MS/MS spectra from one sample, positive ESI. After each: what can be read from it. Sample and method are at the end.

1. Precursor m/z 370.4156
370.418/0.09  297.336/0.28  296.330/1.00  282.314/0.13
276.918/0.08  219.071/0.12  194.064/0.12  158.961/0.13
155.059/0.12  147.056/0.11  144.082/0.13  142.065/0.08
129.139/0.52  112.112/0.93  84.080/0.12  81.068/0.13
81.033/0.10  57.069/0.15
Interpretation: Ranked ion formulas (unconfirmed): C23H52N3+ (score 0.15, explains 52%). Small ions: 144.082 C10H10N+, 142.065 C10H8N+, 129.139 C7H17N2+, 112.112 C7H14N+, 57.069 C4H9+. Retention time: 749 s.

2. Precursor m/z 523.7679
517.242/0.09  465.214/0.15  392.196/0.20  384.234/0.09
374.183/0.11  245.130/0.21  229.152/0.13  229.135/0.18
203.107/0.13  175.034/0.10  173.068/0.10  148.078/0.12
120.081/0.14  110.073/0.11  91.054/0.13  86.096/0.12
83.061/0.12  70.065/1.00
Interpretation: Small ions: 120.081 C8H10N+, 91.054 C7H7+, 86.096 C5H12N+, 83.061 C4H7N2+, 70.065 C4H8N+. Possible markers: 70.065 (proline immonium). Retention time: 735 s.

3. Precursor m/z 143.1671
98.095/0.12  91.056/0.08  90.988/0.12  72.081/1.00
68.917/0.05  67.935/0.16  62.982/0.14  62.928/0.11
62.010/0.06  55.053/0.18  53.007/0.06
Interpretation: Small ions: 72.081 C4H10N+. Retention time: 744 s.

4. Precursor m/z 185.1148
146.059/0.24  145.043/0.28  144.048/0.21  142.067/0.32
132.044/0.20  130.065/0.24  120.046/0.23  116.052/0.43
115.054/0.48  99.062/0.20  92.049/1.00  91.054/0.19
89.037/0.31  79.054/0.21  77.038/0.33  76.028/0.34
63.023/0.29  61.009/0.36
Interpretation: Not annotated. Retention time: 770 s.

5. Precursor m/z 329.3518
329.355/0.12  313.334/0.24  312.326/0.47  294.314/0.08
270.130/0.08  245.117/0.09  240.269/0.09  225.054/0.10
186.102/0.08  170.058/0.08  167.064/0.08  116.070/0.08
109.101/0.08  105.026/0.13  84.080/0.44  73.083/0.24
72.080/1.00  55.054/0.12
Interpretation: Ranked ion formulas (unconfirmed): C20H45N2O+ (score 0.87, explains 48%). If right, neutral C20H44N2O, [M+H]+. Losses from the precursor: NH3 to 312.326. Small ions: 109.101 C8H13+, 84.080 C5H10N+, 72.080 C4H10N+, 55.054 C4H7+. Possible markers: 84.080 (lysine or pipecolate immonium). Retention time: 759 s.

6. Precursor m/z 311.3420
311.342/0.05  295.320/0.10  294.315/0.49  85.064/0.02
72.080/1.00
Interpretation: [M+H]+ of C20H42N2; a weak lead is N'-[(Z)-hexadec-9-enyl]butane-1,4-diamine, CCCCCCC=CCCCCCCCCNCCCCN or something close to it. Retention time: 769 s.
Ranked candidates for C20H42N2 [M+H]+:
  N'-[(Z)-hexadec-9-enyl]butane-1,4-diamine, CCCCCCC=CCCCCCCCCNCCCCN (53%)
  other (47%)

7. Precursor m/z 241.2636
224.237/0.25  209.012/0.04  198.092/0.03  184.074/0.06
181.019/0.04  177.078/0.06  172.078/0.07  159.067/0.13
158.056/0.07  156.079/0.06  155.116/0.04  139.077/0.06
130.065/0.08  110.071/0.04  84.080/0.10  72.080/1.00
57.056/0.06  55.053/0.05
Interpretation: Ranked ion formulas (unconfirmed): C15H33N2+ (score 0.88, explains 33%). If right, neutral C15H32N2, [M+H]+. Assuming C15H33N2+: assigned ions: 224.237 C15H30N+, 84.080 C5H10N+, 72.080 C4H10N+, 55.053 C4H7+. Losses from the precursor: NH3 to 224.237. Retention time: 766 s.

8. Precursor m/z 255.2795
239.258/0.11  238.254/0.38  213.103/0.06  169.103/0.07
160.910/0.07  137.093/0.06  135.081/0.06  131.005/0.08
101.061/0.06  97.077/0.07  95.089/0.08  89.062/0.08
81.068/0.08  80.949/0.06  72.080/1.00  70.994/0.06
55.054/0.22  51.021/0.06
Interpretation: Fragments: 238.254 C16H32N+, 72.080 C4H10N+. C16H35N2+; most likely C16H34N2 as [M+H]+. No structure assigned. Retention time: 767 s.

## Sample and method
Species: Pseudomonas aeruginosa
Mass spectrometer: timsTOF Pro
Medium: LB medium
Extract: methanol
Method: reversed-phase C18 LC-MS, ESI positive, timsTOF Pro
Strain: isolate ZG316717
Time: grown to OD600 about 2
Material: bacterial cell pellet
Title: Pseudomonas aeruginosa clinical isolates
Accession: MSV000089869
